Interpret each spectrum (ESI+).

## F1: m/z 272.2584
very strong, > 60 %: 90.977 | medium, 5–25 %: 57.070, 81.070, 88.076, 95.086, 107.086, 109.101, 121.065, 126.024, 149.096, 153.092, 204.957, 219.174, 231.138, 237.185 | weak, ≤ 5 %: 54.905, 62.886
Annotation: The ion is C16H34NO2+. Much of the strong signal is not assigned to this ion. RT = 4.8 min

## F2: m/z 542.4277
very strong, > 60 %: 89.060 [C4H9O2+] | strong, 25–60 %: 133.086 [C6H13O3+], 327.201 [C14H31O8+] | medium, 5–25 %: 58.939, 66.085, 69.070 [C5H9+], 71.025, 107.070 [C4H11O3+], 151.097 [C6H15O4+], 177.112 [C8H17O4+], 195.122 [C8H19O5+], 211.071, 227.124, 283.174, 452.864
Annotation: Ion C27H60NO9+, likely [M+NH4]+ of C27H56O9; structure open. RT = 4.9 min.
Ranked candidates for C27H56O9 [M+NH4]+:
- CCCCCCCCCCCOCCOCCOCCOCCOCCOCCOCCOCCO (0.13)
- other (0.87)

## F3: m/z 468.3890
very strong, > 60 %: 89.060, 133.086 | strong, 25–60 %: 239.149 [C10H23O6+], 327.201 | medium, 5–25 %: 91.888, 97.101 [C7H13+], 128.953, 170.210, 177.112, 195.123 [C8H19O5+], 206.867, 266.133, 332.051 | weak, ≤ 5 %: 57.980, 59.000, 63.957
Annotation: Tentatively Hexaethylene glycol monododecyl ether, CCCCCCCCCCCCOCCOCCOCCOCCOCCOCCO or a related isomer (C24H50O7, [M+NH4]+). RT = 4.9 min.
Ranked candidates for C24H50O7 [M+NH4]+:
- OCCCCCCCCCCCCCCOCCOCCOCCOCCOCCO (in silico) (0.08)
- CCCCCCCCCCCCC(O)COCCOCCOCCOCCOCCO (0.06)
- Hexaethylene glycol monododecyl ether, CCCCCCCCCCCCOCCOCCOCCOCCOCCOCCO (0.04)
- other (0.82)

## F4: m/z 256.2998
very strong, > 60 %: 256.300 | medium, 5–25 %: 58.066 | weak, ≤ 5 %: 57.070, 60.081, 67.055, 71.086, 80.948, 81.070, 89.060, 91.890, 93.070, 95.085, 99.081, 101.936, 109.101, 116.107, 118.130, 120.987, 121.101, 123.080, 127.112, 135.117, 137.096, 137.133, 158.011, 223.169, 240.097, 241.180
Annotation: The ion is C17H38N+. RT = 4.9 min

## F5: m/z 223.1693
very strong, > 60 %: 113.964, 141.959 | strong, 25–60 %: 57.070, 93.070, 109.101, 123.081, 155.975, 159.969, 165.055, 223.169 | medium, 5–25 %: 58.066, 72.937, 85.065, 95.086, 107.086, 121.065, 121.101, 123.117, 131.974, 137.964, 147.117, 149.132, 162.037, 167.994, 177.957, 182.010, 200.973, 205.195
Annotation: Best ion formula, uncertain: C14H23O2+. Much of the strong signal is not assigned to this ion. RT = 4.9 min

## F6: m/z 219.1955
very strong, > 60 %: 89.060, 90.977 | strong, 25–60 %: 55.055 [C4H7+], 57.070 [C4H9+], 82.945 | medium, 5–25 %: 83.086 [C6H11+], 101.096 [C6H13O+], 107.070 [C4H11O3+] | weak, ≤ 5 %: 58.074, 59.050, 73.065 [C4H9O+], 76.895, 91.889, 102.100, 121.065, 145.101, 145.123 [C8H17O2+ loss of C4H10O], 161.132, 161.145, 163.133 [C8H19O3+ loss of C4H8], 177.127, 193.866, 201.165
Annotation: [M+H]+ of C12H26O3; best candidate, uncertain: 1-[2-(2-butoxyethoxy)ethoxy]butane, CCCCOCCOCCOCCCC. Class: Organooxygen compounds. RT = 5.0 min.
Ranked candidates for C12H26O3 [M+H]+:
- 1-[2-(2-butoxyethoxy)ethoxy]butane, CCCCOCCOCCOCCCC (0.51)
- other (0.49)

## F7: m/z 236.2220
very strong, > 60 %: 89.060 | strong, 25–60 %: 55.055 [C4H7+], 57.070 [C4H9+ (piece *CCCC)], 145.123 | medium, 5–25 %: 83.086 [C6H11+], 95.049, 101.096 [C6H13O+ (piece *CCOCCCC)], 107.070 [C4H11O3+], 109.065, 121.101 [C9H13+], 123.081, 137.097, 163.133 [C8H19O3+ (piece *OCCOCCOCCCC)], 165.128, 179.143, 219.174, 219.196 [C12H27O3+ loss of NH3] | weak, ≤ 5 %: 58.074, 81.070, 90.063, 90.977, 93.070, 95.086, 119.086, 135.117, 151.111, 161.132, 201.164
Annotation: Likely 1-[2-(2-butoxyethoxy)ethoxy]butane, CCCCOCCOCCOCCCC (C12H26O3, [M+NH4]+). Class: Organooxygen compounds. RT = 5.0 min.
Ranked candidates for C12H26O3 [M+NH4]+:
- 1-[2-(2-butoxyethoxy)ethoxy]butane, CCCCOCCOCCOCCCC (0.74)
- other (0.26)

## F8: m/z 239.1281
very strong, > 60 %: 100.112 | strong, 25–60 %: 57.070 [C4H9+], 123.081 [C8H11O+], 126.128, 167.154, 193.123 [C12H17O2+ loss of CH2O2], 221.117 [C13H17O3+ loss of H2O] | medium, 5–25 %: 55.055 [C4H7+], 69.070 [C5H9+], 72.081, 81.070 [C6H9+], 83.086 [C6H11+], 85.065 [C5H9O+], 89.060 [C4H9O2+], 90.977, 93.070 [C7H9+], 95.086 [C7H11+], 96.081, 107.085 [C8H11+], 109.101 [C8H13+], 121.101 [C9H13+], 135.117 [C10H15+], 137.060 [C8H9O2+], 137.096 [C9H13O+], 147.068, 198.222, 222.121, 239.128 [C13H19O4+ (precursor)]
Annotation: Best ion formula, uncertain: C13H19O4+. RT = 5.0 min

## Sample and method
MS platform: Q Exactive
Sample: run type: blank
Project: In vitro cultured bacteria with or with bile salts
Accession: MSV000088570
